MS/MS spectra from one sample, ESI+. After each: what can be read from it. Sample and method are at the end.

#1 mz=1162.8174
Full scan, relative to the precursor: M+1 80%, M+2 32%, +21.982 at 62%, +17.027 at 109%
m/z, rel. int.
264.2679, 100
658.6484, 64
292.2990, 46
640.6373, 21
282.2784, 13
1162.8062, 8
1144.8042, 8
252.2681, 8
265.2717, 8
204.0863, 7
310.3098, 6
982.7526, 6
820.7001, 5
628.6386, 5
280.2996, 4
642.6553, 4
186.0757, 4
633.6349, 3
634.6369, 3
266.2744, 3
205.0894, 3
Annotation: [M+H]+ of C62H115NO18; a weak lead is CCCCCC=CCCC=CC(O)C(COC1OC(CO)C(OC2OC(CO)C(OC3OC(CO)C(O)C(O)C3O)C(O)C2O)C(O)C1O)NC(=O)CCCCCCCCCCCCCCCCCCCCCCCCCCCCC or something close to it. Likely class: Sphingolipids. Estimated probability 0.53. Observed at 802 s. Collision energy 25.
Chance of each structure for C62H115NO18 [M+H]+: CCCCCCCCC=CCCCCCCCCCCCCCCCC(=O)NC(COC1OC(CO)C(OC2OC(CO)C(OC3OC(CO)C(O)C(O)C3O)C(O)C2O)C(O)C1O)C(O)C=CCCCCCCCCCCCCC (0.16) | iGb3Cer d18:1/26:1, CCCCCCCCC=CCCCCCCCCCCCCCCCC(=O)NC(COC1OC(CO)C(OC2OC(CO)C(O)C(OC3OC(CO)C(O)C(O)C3O)C2O)C(O)C1O)C(O)C=CCCCCCCCCCCCCC (0.03) | CCCCCC=CCCC=CC(O)C(COC1OC(CO)C(OC2OC(CO)C(OC3OC(CO)C(O)C(O)C3O)C(O)C2O)C(O)C1O)NC(=O)CCCCCCCCCCCCCCCCCCCCCCCCCCCCC (0.03) | something else (0.78)

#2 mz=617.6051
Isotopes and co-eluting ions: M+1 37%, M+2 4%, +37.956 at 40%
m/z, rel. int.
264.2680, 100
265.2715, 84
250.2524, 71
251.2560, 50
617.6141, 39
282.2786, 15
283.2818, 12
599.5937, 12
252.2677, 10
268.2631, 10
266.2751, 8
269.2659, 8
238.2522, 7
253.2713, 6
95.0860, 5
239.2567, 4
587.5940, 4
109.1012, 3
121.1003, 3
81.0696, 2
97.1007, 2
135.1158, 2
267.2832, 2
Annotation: A weak lead: Cer 41:2;O2, C41H79NO3, [M+H-H2O]+. What was isolated is the M+1 isotope of that ion. Estimated probability 0.92. Observed at 809 s. Collision energy 25.

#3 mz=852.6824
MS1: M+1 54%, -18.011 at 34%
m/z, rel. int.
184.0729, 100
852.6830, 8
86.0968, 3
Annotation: C50H95NO7P+; most likely C50H94NO7P as [M+H]+. No structure assigned. Likely class: Glycerophospholipids. Estimated probability 0.88. Observed at 809 s. Collision energy 25.

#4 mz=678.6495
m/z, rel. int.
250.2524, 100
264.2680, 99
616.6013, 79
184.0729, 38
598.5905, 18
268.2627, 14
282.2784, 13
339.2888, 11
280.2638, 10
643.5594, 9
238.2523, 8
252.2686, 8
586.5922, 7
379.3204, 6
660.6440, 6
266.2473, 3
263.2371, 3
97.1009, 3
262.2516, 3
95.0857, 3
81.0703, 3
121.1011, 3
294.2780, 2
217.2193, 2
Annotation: Ranked ion formulas (unconfirmed): C42H84N3O3+ 0.47. Observed at 813 s. Collision energy 25.

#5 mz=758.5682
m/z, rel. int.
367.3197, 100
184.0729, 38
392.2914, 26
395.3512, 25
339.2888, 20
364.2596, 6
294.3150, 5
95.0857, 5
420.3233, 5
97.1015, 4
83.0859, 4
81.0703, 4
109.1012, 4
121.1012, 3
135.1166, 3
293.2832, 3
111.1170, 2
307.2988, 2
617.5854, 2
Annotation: Ion formula C42H81NO8P+; adduct and structure open. Likely class: Glycerophospholipids. Estimated probability 0.96. The spectrum may be mixed. Observed at 815 s. Collision energy 25.

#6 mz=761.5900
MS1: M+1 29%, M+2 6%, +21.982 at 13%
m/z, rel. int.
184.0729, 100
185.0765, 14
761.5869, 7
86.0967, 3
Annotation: Likely the lipid PC 34:1 (C42H82NO8P, [M+H]+). What was isolated is the M+1 isotope of that ion. Estimated probability 0.87. Observed at 819 s. Collision energy 25.

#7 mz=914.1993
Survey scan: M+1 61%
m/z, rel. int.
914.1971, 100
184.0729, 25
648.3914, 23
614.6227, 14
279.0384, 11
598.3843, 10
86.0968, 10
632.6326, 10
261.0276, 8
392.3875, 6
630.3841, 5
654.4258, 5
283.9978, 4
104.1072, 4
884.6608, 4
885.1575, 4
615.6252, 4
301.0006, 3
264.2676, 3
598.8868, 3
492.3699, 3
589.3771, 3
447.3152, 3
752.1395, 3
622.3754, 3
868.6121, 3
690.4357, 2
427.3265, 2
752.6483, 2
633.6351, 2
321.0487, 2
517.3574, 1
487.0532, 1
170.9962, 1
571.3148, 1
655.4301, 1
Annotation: By mass alone: 104.1072 C5H14NO+, 86.0968 C5H12N+. Observed at 827 s. Collision energy 25.

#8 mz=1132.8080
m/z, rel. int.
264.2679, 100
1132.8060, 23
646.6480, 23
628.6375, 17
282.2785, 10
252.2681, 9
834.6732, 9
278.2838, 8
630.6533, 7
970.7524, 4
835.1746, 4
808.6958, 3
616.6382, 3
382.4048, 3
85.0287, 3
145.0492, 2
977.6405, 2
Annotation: Tentative composition C61H114NO17+. Another ion of the same compound would help confirm this. Estimated probability 0.70. Observed at 827 s. Collision energy 25.

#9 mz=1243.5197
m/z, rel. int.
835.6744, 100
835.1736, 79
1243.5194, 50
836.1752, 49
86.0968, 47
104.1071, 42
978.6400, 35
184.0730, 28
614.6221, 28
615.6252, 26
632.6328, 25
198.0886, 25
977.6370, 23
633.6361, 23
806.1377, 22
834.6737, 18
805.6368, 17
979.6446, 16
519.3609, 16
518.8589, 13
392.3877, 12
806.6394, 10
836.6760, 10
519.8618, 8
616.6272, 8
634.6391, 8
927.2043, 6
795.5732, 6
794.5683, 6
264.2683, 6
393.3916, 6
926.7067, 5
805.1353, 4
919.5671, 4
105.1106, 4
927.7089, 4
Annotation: By mass alone: 104.1071 C5H14NO+, 86.0968 C5H12N+. Observed at 830 s. Collision energy 25.

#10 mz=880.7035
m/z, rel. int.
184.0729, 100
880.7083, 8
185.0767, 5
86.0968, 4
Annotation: Likely the lipid PC O-44:5 (C52H96NO7P, [M+H]+). What was isolated is the M+2 isotope of that ion. Estimated probability 0.87. Observed at 832 s. Collision energy 25.

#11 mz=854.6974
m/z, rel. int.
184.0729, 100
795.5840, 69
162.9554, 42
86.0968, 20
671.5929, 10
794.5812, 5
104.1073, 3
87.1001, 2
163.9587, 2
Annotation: Fragments: 184.0729 C5H15NO4P+, 86.0968 C5H12N+. C50H97NO7P+; most likely C50H96NO7P as [M+H]+. No structure assigned. The spectrum may be mixed. Observed at 833 s. Collision energy 25.

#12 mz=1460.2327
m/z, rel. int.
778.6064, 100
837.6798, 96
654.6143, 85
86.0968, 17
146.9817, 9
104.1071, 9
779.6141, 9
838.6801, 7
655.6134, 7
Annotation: By mass alone: 104.1071 C5H14NO+, 86.0968 C5H12N+. Observed at 835 s. Collision energy 25.

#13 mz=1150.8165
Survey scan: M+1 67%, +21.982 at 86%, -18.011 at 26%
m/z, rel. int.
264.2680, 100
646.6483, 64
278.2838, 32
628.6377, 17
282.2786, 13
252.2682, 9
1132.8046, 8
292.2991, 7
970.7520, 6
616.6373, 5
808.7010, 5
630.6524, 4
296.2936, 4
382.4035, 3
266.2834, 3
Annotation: Fragment formulas: 808.7010 C49H94NO7+, 646.6483 C43H84NO2+, 282.2786 C18H36NO+, 278.2838 C19H36N+, 264.2680 C18H34N+, 252.2682 C17H34N+. C61H116NO18+; most likely C61H115NO18 as [M+H]+. No structure assigned. Likely class: Sphingolipids. Estimated probability 0.92. Observed at 837 s. Collision energy 25.
Chance of each structure for C61H115NO18 [M+H]+: CCCCCCCCCCCCCC=CC(O)C(COC1OC(CO)C(OC2OC(CO)C(OC3OC(CO)C(O)C(O)C3O)C(O)C2O)C(O)C1O)NC(=O)CCCCCCCCCCCCCCCCCCCCCCCC (0.15) | CCCCCCCCCCCCCCCCCCCCCCCC(=O)NC(COC1OC(COC2OC(COC3OC(CO)C(O)C(O)C3O)C(O)C(O)C2O)C(O)C(O)C1O)C(O)C=CCCCCCCCCCCCC(C)C (0.11) | something else (0.74)

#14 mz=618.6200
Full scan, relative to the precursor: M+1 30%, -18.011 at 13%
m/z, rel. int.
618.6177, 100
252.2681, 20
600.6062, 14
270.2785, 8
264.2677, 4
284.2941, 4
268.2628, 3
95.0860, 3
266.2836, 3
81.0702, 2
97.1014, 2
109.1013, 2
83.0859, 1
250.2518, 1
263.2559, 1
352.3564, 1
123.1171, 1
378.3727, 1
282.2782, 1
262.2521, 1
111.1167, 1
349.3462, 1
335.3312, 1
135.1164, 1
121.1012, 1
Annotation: By mass alone: 97.1014 C7H13+, 95.0860 C7H11+, 81.0702 C6H9+. Observed at 838 s. Collision energy 25.

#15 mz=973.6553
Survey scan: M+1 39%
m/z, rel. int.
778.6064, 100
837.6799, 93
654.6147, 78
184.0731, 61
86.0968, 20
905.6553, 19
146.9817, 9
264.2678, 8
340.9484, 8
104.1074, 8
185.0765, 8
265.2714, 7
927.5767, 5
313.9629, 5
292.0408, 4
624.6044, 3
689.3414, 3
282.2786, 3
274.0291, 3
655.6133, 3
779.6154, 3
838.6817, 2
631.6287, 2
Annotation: By mass alone: 104.1074 C5H14NO+, 86.0968 C5H12N+. Observed at 839 s. Collision energy 25.

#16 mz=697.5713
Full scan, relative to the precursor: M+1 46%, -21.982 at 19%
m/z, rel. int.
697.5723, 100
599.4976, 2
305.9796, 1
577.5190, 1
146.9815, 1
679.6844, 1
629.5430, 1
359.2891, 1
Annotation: Reads as inorganic or metal-containing ion. Estimated probability 0.65. Observed at 839 s. Collision energy 25.

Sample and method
Organism: Homo sapiens
MS platform: ABI Sciex 6600 TripleTOF
Strain: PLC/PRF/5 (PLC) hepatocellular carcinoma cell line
Genotype: wild type
Material: Cultured cells
Run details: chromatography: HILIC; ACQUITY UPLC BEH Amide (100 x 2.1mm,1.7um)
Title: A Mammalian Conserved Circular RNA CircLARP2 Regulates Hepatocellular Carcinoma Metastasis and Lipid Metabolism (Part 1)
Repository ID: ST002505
